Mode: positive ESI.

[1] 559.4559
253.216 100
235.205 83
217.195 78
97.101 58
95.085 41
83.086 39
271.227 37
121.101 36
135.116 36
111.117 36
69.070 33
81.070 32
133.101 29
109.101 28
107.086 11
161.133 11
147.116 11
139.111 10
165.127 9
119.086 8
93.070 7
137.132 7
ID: Ion formula probably C32H63O7+. RT = 390 s.
Peak formulas, by exact mass: 271.227 C16H31O3+; 253.216 C16H29O2+; 235.205 C16H27O+; 217.195 C16H25+; 165.127 C11H17O+; 161.133 C12H17+; 147.116 C11H15+; 139.111 C9H15O+; 137.132 C10H17+; 135.116 C10H15+; 133.101 C10H13+; 121.101 C9H13+; 119.086 C9H11+; 111.117 C8H15+; 109.101 C8H13+; 107.086 C8H11+; 97.101 C7H13+; 95.085 C7H11+; 93.070 C7H9+; 83.086 C6H11+; 81.070 C6H9+; 69.070 C5H9+
Possible structures for C32H62O7 [M+H]+ (probability): O=C(O)CCCCCCCCC(O)CCCCCCOC(=O)CCCCCCCCC(O)CCCCCCO 0.07; O=C(O)CCCCCCCCC(CCCCCCO)OC(=O)CCCCCCCCC(O)CCCCCCO 0.06; something else 0.87

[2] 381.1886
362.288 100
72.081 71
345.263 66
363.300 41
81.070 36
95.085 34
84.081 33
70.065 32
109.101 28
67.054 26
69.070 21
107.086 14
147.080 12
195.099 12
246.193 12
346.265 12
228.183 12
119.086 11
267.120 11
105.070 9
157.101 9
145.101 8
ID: Fragments with one fitting formula: 157.101 C12H13+, 145.101 C11H13+, 119.086 C9H11+, 109.101 C8H13+, 107.086 C8H11+, 105.070 C8H9+, 95.085 C7H11+, 84.081 C5H10N+, 81.070 C6H9+, 72.081 C4H10N+, 70.065 C4H8N+, 69.070 C5H9+, 67.054 C5H7+. Formula: undetermined. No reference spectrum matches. RT = 274 s

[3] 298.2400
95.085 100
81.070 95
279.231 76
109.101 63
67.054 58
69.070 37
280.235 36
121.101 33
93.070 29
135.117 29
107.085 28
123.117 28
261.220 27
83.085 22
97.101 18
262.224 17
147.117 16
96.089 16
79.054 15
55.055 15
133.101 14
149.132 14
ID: Fragments with one fitting formula: 97.101 C7H13+, 95.085 C7H11+, 93.070 C7H9+, 83.085 C6H11+, 81.070 C6H9+, 79.054 C6H7+, 69.070 C5H9+, 67.054 C5H7+, 55.055 C4H7+. Formula: undetermined. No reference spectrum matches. RT = 374 s

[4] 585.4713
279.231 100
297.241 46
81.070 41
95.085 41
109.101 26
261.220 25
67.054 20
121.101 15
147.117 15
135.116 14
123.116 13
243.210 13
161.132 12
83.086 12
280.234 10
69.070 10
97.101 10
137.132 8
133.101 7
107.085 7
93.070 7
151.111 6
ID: Ion formula probably C34H65O7+. RT = 431 s.
Peak formulas, by exact mass: 297.241 C18H33O3+; 279.231 C18H31O2+; 261.220 C18H29O+; 243.210 C18H27+; 161.132 C12H17+; 151.111 C10H15O+; 147.117 C11H15+; 137.132 C10H17+; 135.116 C10H15+; 133.101 C10H13+; 123.116 C9H15+; 121.101 C9H13+; 109.101 C8H13+; 107.085 C8H11+; 97.101 C7H13+; 95.085 C7H11+; 93.070 C7H9+; 83.086 C6H11+; 81.070 C6H9+; 69.070 C5H9+; 67.054 C5H7+

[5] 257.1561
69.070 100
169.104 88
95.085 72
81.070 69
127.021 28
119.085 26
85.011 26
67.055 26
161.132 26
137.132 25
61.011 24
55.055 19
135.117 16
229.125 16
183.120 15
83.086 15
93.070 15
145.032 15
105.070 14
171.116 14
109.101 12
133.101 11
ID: Ion formula probably C14H25O2S+. RT = 269 s.
Peak formulas, by exact mass: 229.125 C12H21O2S+; 183.120 C11H19S+; 171.116 C13H15+; 169.104 C10H17S+; 161.132 C12H17+; 145.032 C6H9O2S+; 137.132 C10H17+; 135.117 C10H15+; 133.101 C10H13+; 127.021 C6H7OS+; 119.085 C9H11+; 109.101 C8H13+; 105.070 C8H9+; 95.085 C7H11+; 93.070 C7H9+; 85.011 C4H5S+; 83.086 C6H11+; 81.070 C6H9+; 69.070 C5H9+; 67.055 C5H7+; 61.011 C2H5S+; 55.055 C4H7+

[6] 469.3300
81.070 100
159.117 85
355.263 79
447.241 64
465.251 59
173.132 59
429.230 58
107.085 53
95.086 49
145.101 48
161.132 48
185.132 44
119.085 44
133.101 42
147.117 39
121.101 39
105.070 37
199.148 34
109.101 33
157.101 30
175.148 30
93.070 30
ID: Fragments with one fitting formula: 173.132 C13H17+, 161.132 C12H17+, 159.117 C12H15+, 157.101 C12H13+, 147.117 C11H15+, 145.101 C11H13+, 133.101 C10H13+, 121.101 C9H13+, 119.085 C9H11+, 109.101 C8H13+, 107.085 C8H11+, 105.070 C8H9+, 95.086 C7H11+, 93.070 C7H9+, 81.070 C6H9+. Formula: undetermined. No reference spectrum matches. RT = 270 s

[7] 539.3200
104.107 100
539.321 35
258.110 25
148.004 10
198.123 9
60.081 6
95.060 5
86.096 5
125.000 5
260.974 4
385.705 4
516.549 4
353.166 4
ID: Fragments with one fitting formula: 104.107 C5H14NO+, 95.060 C5H7N2+, 86.096 C5H12N+, 60.081 C3H10N+. Formula: undetermined. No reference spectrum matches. RT = 289 s

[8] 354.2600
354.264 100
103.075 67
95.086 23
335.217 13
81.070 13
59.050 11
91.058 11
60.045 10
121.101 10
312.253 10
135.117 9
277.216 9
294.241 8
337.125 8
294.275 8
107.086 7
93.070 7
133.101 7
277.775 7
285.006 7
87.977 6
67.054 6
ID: Fragments with one fitting formula: 135.117 C10H15+, 133.101 C10H13+, 121.101 C9H13+, 107.086 C8H11+, 103.075 C5H11O2+, 95.086 C7H11+, 93.070 C7H9+, 81.070 C6H9+, 67.054 C5H7+, 60.045 C2H6NO+, 59.050 C3H7O+. Formula: undetermined. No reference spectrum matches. RT = 343 s

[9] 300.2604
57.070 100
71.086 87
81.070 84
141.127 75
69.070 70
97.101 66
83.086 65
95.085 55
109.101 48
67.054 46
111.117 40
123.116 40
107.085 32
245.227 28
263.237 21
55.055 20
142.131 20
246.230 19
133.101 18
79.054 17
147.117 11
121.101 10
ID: Ion C18H35O3+, likely [M+H]+ of C18H34O3; structure open. Likely class: Fatty Acyls. The selected precursor is its M+1 isotope peak. RT = 431 s

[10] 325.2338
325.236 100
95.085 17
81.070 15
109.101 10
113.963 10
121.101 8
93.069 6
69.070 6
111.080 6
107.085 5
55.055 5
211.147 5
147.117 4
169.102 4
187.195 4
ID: Fragments with one fitting formula: 121.101 C9H13+, 109.101 C8H13+, 107.085 C8H11+, 95.085 C7H11+, 93.069 C7H9+, 81.070 C6H9+, 69.070 C5H9+, 55.055 C4H7+. Tentative formulas, best first: C17H34NaO4+ 0.12. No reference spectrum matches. RT = 369 s

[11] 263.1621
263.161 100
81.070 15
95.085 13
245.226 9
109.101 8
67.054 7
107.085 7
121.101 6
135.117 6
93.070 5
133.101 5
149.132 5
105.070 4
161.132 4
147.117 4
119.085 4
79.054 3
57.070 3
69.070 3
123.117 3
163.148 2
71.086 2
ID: Ion formula probably C14H24NaO3+. RT = 305 s.
Peak formulas, by exact mass: 263.161 C14H24NaO3+ (precursor); 163.148 C12H19+; 161.132 C12H17+; 149.132 C11H17+; 147.117 C11H15+; 135.117 C10H15+; 133.101 C10H13+; 123.117 C9H15+; 121.101 C9H13+; 119.085 C9H11+; 109.101 C8H13+; 107.085 C8H11+; 105.070 C8H9+; 95.085 C7H11+; 93.070 C7H9+; 81.070 C6H9+; 79.054 C6H7+; 71.086 C5H11+; 69.070 C5H9+; 67.054 C5H7+; 57.070 C4H9+

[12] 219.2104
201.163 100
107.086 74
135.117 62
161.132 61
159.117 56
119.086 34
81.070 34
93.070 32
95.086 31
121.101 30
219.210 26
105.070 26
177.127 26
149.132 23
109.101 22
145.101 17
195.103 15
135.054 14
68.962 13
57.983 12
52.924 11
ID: Ion formula C16H27+; adduct and structure open. RT = 436 s.
Peak formulas, by exact mass: 219.210 C16H27+ (precursor); 161.132 C12H17+; 149.132 C11H17+; 135.117 C10H15+; 121.101 C9H13+; 119.086 C9H11+; 109.101 C8H13+; 107.086 C8H11+; 105.070 C8H9+; 95.086 C7H11+; 93.070 C7H9+; 81.070 C6H9+

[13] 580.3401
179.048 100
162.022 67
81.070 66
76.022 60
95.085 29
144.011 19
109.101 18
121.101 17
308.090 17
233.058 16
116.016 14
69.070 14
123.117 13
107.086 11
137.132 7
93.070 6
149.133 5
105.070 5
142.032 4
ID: Ion C30H50N3O6S+, likely [M+H]+ of C30H49N3O6S; structure open. Likely class: Carboxylic acids and derivatives. RT = 369 s.
Peak formulas, by exact mass: 308.090 C10H18N3O6S+; 162.022 C5H8NO3S+; 149.133 C11H17+; 144.011 C5H6NO2S+; 142.032 C6H8NOS+; 137.132 C10H17+; 123.117 C9H15+; 121.101 C9H13+; 116.016 C4H6NOS+; 109.101 C8H13+; 107.086 C8H11+; 105.070 C8H9+; 95.085 C7H11+; 93.070 C7H9+; 81.070 C6H9+; 76.022 C2H6NS+; 69.070 C5H9+
Possible structures for C30H49N3O6S [M+H]+ (probability): CC(C)=CCCC(C)=CCCC(C)=CCCC(C)=CCSCC(NC(=O)CCC(N)C(=O)O)C(=O)NCC(=O)O 0.47; CC(C)=CCCC(C)=CCCC(C)=CCCC(C)=CCNC(CCC(=O)NC(CS)C(=O)NCC(=O)O)C(=O)O 0.14; something else 0.39

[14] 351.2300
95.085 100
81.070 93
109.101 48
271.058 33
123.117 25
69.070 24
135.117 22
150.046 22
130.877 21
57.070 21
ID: Ion formula probably C24H31O2+. May be an in-source fragment. RT = 318 s.
Peak formulas, by exact mass: 135.117 C10H15+; 123.117 C9H15+; 109.101 C8H13+; 95.085 C7H11+; 81.070 C6H9+; 69.070 C5H9+; 57.070 C4H9+

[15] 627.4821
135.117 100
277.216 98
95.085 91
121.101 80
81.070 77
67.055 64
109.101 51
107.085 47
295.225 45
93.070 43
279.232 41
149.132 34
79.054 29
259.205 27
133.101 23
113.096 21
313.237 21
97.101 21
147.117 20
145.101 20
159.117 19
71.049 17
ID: Tentative formulas, best first: C36H67O8+ 0.85. If right, neutral C36H66O8, [M+H]+. If C36H67O8+: assigned ions: 313.237 C18H33O4+, 295.225 C18H31O3+, 279.232 C18H31O2+, 277.216 C18H29O2+, 259.205 C18H27O+, 159.117 C12H15+, 149.132 C11H17+, 147.117 C11H15+, 145.101 C11H13+, 135.117 C10H15+, 133.101 C10H13+, 121.101 C9H13+, 113.096 C7H13O+, 109.101 C8H13+, 107.085 C8H11+, 97.101 C7H13+, 95.085 C7H11+, 93.070 C7H9+, 81.070 C6H9+, 79.054 C6H7+, 71.049 C4H7O+, 67.055 C5H7+. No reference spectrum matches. RT = 406 s

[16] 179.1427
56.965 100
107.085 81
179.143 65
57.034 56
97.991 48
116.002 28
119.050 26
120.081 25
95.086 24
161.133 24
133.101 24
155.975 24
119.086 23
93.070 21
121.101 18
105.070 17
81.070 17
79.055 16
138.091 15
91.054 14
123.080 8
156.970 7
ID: Precursor loses H2O to 161.133, C2H6O to 133.101. Fragments with one fitting formula: 133.101 C10H13+, 123.080 C8H11O+, 121.101 C9H13+, 120.081 C8H10N+, 119.086 C9H11+, 107.085 C8H11+, 105.070 C8H9+, 95.086 C7H11+, 93.070 C7H9+, 91.054 C7H7+, 81.070 C6H9+, 79.055 C6H7+, 57.034 C3H5O+. Formula: undetermined. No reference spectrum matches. RT = 280 s

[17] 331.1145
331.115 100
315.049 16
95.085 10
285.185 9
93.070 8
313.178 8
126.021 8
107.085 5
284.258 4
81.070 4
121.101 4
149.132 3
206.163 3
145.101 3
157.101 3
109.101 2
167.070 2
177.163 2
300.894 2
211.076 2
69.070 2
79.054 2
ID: Ion formula probably C16H20NaO6+. This ion alone may not settle the call. RT = 269 s

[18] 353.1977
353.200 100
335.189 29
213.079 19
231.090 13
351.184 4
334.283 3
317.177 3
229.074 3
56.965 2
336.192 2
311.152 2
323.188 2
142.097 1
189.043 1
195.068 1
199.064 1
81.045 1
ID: Likely metal adduct ion. RT = 320 s

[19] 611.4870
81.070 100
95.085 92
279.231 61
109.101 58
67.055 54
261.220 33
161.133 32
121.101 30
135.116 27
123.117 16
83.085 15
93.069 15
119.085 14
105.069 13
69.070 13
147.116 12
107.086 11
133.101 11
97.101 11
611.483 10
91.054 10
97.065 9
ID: Ion formula probably C36H67O7+. RT = 396 s.
Peak formulas, by exact mass: 611.483 C36H67O7+ (precursor); 279.231 C18H31O2+; 261.220 C18H29O+; 161.133 C12H17+; 147.116 C11H15+; 135.116 C10H15+; 133.101 C10H13+; 123.117 C9H15+; 121.101 C9H13+; 119.085 C9H11+; 109.101 C8H13+; 107.086 C8H11+; 105.069 C8H9+; 97.101 C7H13+; 97.065 C6H9O+; 95.085 C7H11+; 93.069 C7H9+; 91.054 C7H7+; 83.085 C6H11+; 81.070 C6H9+; 69.070 C5H9+; 67.055 C5H7+
Possible structures for C36H68O8 [M+H-H2O]+ (probability): CCCCCC=CCC(O)C(O)CCCCCCCC(=O)OC(CCCCCCCC(=O)O)C(O)CCCCCCCCO (in silico) 0.07; CCCCCC=CCC(O)C(O)CCCCCCCC(=O)OC(CCCCCCCC(=O)O)C(O)CC(O)CCCCCC (in silico) 0.06; something else 0.87

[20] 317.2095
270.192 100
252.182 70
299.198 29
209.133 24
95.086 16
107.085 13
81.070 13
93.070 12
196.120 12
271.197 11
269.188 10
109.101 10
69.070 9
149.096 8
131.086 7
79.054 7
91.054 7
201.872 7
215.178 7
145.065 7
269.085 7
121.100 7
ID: Ion formula C20H29O3+; adduct and structure open. This scan alone may not settle the call. Some main peaks are unassigned, so the spectrum may be mixed. RT = 277 s

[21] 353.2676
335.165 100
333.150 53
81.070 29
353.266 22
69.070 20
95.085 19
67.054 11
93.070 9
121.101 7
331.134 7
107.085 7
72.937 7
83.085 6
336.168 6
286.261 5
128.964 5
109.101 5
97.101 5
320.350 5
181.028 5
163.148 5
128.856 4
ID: Ion formula C21H37O4+; adduct and structure open. This scan alone may not settle the call. RT = 386 s

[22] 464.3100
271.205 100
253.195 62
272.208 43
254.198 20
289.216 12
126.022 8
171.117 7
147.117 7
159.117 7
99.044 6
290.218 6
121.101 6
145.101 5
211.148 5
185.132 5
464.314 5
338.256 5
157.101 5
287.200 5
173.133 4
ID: Fragments with one fitting formula: 171.117 C13H15+, 159.117 C12H15+, 147.117 C11H15+, 145.101 C11H13+, 121.101 C9H13+, 99.044 C5H7O2+. Tentative formulas, best first: C25H42N3O5+ 0.14. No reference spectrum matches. RT = 305 s

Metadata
Sample origin: Mus musculus
Acquired on: Q Exactive
Preparation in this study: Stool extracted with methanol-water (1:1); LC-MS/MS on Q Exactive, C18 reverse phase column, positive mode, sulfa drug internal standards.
Sample metadata: extract: methanol-water (1:1); method: C18 reverse phase, positive mode, Q Exactive; time: pre sleep deprivation; sleep: ad libitum; treatment: MV; material: stool; latitude and longitude as deposited: 42.06 N, 87.67 W; strain: C57BL/6N
Title: ONR Primary - Stool
